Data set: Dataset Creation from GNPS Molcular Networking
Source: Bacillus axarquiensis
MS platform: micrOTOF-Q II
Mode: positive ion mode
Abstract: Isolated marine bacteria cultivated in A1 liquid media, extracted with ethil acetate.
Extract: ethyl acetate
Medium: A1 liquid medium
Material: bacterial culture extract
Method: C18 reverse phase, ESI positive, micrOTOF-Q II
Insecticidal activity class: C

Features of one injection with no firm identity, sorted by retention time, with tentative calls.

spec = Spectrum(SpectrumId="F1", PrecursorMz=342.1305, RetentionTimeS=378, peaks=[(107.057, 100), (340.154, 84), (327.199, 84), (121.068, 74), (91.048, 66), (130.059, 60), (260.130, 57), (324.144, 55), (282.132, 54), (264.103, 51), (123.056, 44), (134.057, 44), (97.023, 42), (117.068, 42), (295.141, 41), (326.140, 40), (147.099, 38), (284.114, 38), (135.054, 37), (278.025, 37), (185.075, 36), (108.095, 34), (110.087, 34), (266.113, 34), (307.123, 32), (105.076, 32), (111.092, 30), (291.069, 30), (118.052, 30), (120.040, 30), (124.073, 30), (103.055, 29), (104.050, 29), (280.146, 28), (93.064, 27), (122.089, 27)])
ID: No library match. No confident formula. Small ions: 111.092 C6H11N2+.

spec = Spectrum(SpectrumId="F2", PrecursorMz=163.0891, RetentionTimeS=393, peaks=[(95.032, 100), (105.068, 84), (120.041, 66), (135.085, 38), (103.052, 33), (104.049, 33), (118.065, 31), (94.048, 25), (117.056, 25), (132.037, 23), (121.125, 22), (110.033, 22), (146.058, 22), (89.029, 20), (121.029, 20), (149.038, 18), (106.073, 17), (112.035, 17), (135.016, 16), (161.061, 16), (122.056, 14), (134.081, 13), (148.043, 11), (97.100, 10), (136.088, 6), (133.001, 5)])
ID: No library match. No confident formula. Small ions: 97.100 C7H13+.

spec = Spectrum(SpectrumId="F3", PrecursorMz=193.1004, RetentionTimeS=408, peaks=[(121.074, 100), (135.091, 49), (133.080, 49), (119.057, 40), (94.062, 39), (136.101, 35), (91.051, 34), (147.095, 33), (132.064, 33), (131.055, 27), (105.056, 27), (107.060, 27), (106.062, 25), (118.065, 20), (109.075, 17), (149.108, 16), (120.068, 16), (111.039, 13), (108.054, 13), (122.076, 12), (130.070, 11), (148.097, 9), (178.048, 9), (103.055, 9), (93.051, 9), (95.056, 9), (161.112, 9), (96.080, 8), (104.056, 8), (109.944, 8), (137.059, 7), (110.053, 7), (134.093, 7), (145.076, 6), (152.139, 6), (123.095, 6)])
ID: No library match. No confident formula. Neutral losses: CH2O2 to 147.095, C2H4O2 to 133.080.
